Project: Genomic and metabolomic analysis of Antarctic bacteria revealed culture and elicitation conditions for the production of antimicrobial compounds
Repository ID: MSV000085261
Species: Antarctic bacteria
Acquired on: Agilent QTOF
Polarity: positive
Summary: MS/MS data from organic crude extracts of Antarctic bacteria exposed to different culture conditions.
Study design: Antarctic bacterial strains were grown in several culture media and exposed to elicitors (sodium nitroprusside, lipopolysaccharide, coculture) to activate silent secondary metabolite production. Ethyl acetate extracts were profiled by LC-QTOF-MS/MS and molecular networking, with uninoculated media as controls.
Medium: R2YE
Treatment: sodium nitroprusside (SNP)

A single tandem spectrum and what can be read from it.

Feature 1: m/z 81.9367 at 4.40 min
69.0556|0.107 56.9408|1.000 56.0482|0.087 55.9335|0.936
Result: Probably not a sample metabolite as such: iron adduct ion, FeCN+. A better scan would help confirm this. (p = 0.91)
